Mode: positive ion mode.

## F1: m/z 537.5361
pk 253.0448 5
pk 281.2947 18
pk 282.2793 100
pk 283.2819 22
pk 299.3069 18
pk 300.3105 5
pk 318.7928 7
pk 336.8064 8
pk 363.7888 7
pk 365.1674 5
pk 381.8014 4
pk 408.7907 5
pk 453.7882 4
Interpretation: Tentatively N-[2-(hexadecanoylamino)ethyl]hexadecanamide, CCCCCCCCCCCCCCCC(=O)NCCNC(=O)CCCCCCCCCCCCCCC or a related isomer (C34H68N2O2, [M+H]+). Confidence 0.65. It comes off at 10.3 min.
Peak assignments: 281.2947 C18H37N2+; 282.2793 C18H36NO+; 299.3069 C18H39N2O+
Possible structures for C34H68N2O2 [M+H]+ (probability): N-[2-(hexadecanoylamino)ethyl]hexadecanamide, CCCCCCCCCCCCCCCC(=O)NCCNC(=O)CCCCCCCCCCCCCCC 0.65; other 0.35

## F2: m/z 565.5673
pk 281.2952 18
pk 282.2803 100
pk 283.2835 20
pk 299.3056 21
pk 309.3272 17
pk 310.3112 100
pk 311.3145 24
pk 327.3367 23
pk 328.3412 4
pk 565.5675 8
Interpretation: [M+H]+ of C36H72N2O2; probably N-[2-(hexadecanoylamino)ethyl]octadecanamide, CCCCCCCCCCCCCCCCCC(=O)NCCNC(=O)CCCCCCCCCCCCCCC or a near isomer. Class: Fatty Acyls. Confidence 0.73. It comes off at 10.4 min.
Peak assignments: 281.2952 C18H37N2+; 282.2803 C18H36NO+; 299.3056 C18H39N2O+; 309.3272 C20H41N2+; 310.3112 C20H40NO+; 327.3367 C20H43N2O+; 565.5675 precursor
Possible structures for C36H72N2O2 [M+H]+ (probability): N-[2-(hexadecanoylamino)ethyl]octadecanamide, CCCCCCCCCCCCCCCCCC(=O)NCCNC(=O)CCCCCCCCCCCCCCC 0.73; other 0.27

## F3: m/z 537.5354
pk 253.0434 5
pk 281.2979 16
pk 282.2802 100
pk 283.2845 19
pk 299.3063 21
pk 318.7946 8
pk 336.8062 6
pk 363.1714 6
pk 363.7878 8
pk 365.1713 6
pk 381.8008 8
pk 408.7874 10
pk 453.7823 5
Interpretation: Tentatively N-[2-(hexadecanoylamino)ethyl]hexadecanamide, CCCCCCCCCCCCCCCC(=O)NCCNC(=O)CCCCCCCCCCCCCCC or a related isomer (C34H68N2O2, [M+H]+). Class: Fatty Acyls. Confidence 0.65. It comes off at 10.9 min.
Peak assignments: 282.2802 C18H36NO+; 299.3063 C18H39N2O+
Possible structures for C34H68N2O2 [M+H]+ (probability): N-[2-(hexadecanoylamino)ethyl]hexadecanamide, CCCCCCCCCCCCCCCC(=O)NCCNC(=O)CCCCCCCCCCCCCCC 0.65; other 0.35

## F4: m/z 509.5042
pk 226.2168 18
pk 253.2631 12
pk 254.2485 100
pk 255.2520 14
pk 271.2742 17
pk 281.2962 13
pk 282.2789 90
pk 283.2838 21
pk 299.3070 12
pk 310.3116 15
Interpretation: Tentatively N-[2-(tetradecanoylamino)ethyl]hexadecanamide, CCCCCCCCCCCCCCCC(=O)NCCNC(=O)CCCCCCCCCCCCC or a related isomer (C32H64N2O2, [M+H]+). Class: Fatty Acyls. Confidence 0.50. It comes off at 10.9 min.
Peak assignments: 226.2168 C14H28NO+; 253.2631 C16H33N2+; 254.2485 C16H32NO+; 271.2742 C16H35N2O+; 281.2962 C18H37N2+; 282.2789 C18H36NO+; 299.3070 C18H39N2O+; 310.3116 C20H40NO+ (loss of C12H25NO)
Possible structures for C32H64N2O2 [M+H]+ (probability): N-[2-(tetradecanoylamino)ethyl]hexadecanamide, CCCCCCCCCCCCCCCC(=O)NCCNC(=O)CCCCCCCCCCCCC 0.50; other 0.50

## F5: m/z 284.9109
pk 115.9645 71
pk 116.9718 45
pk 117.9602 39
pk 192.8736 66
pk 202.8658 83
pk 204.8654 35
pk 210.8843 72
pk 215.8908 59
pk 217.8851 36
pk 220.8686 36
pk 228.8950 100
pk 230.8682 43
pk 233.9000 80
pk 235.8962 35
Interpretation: Likely inorganic or metal-containing ion. Confidence 0.80. It comes off at 10.9 min.

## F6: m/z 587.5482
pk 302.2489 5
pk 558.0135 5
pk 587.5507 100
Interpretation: The ion is C36H72N2NaO2+. This ion alone may not settle the call. It comes off at 10.9 min.

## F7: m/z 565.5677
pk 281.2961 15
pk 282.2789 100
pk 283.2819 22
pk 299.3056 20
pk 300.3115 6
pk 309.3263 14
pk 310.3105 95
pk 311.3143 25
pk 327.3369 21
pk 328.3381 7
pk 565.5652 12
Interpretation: [M+H]+ of C36H72N2O2; probably N-[2-(hexadecanoylamino)ethyl]octadecanamide, CCCCCCCCCCCCCCCCCC(=O)NCCNC(=O)CCCCCCCCCCCCCCC or a near isomer. Class: Fatty Acyls. Confidence 0.73. It comes off at 11.0 min.
Peak assignments: 281.2961 C18H37N2+; 282.2789 C18H36NO+; 299.3056 C18H39N2O+; 309.3263 C20H41N2+; 310.3105 C20H40NO+; 327.3369 C20H43N2O+; 565.5652 precursor
Possible structures for C36H72N2O2 [M+H]+ (probability): N-[2-(hexadecanoylamino)ethyl]octadecanamide, CCCCCCCCCCCCCCCCCC(=O)NCCNC(=O)CCCCCCCCCCCCCCC 0.73; other 0.27

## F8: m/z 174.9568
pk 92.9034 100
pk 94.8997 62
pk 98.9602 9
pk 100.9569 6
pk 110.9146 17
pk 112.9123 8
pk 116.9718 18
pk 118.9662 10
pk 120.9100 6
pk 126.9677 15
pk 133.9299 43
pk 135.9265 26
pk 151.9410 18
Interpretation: Likely inorganic or metal-containing ion. Confidence 0.80. It comes off at 11.3 min.

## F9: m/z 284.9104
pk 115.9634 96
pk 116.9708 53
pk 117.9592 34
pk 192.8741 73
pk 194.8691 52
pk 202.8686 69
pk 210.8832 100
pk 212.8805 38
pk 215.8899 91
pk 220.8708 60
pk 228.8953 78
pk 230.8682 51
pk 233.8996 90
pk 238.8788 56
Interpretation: Likely inorganic or metal-containing ion. Confidence 0.80. It comes off at 11.4 min.

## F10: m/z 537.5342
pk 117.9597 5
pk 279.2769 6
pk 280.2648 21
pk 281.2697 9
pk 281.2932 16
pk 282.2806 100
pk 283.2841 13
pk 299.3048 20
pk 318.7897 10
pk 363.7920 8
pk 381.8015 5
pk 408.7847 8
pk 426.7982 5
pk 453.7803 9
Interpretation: Tentative composition C34H69N2O2+. This scan alone may not settle the call. It comes off at 11.4 min.

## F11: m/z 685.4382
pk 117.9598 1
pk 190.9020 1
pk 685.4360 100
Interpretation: Tentative composition C42H63NaO4P+. This scan alone may not settle the call. It comes off at 11.5 min.

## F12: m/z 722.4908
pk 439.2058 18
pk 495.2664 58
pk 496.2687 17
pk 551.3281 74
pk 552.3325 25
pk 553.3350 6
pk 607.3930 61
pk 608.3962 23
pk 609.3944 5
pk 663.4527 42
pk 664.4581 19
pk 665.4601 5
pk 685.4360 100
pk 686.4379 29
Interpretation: No annotation. It comes off at 11.5 min.

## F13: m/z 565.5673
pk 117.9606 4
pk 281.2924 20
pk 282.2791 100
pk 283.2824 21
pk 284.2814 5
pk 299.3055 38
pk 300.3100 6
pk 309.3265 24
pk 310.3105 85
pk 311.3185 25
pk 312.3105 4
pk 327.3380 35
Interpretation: [M+H]+ of C36H72N2O2; probably N-[2-(hexadecanoylamino)ethyl]octadecanamide, CCCCCCCCCCCCCCCCCC(=O)NCCNC(=O)CCCCCCCCCCCCCCC or a near isomer. Class: Fatty Acyls. Confidence 0.73. It comes off at 11.5 min.
Peak assignments: 282.2791 C18H36NO+; 299.3055 C18H39N2O+; 309.3265 C20H41N2+; 310.3105 C20H40NO+; 327.3380 C20H43N2O+
Possible structures for C36H72N2O2 [M+H]+ (probability): N-[2-(hexadecanoylamino)ethyl]octadecanamide, CCCCCCCCCCCCCCCCCC(=O)NCCNC(=O)CCCCCCCCCCCCCCC 0.73; other 0.27

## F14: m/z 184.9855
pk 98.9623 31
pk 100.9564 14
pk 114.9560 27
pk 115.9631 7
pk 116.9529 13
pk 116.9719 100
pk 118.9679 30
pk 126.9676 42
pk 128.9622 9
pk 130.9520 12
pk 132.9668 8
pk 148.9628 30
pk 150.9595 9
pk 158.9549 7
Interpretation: Likely inorganic or metal-containing ion. Confidence 0.80. It comes off at 11.6 min.

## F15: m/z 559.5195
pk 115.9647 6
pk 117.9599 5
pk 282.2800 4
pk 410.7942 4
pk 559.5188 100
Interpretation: The ion is C34H68N2NaO2+. This ion alone may not settle the call. It comes off at 11.6 min.

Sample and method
Acquired on: maXis
Method: C18 positive ESI maXis
Material: standard mix
Run type: standard
Project: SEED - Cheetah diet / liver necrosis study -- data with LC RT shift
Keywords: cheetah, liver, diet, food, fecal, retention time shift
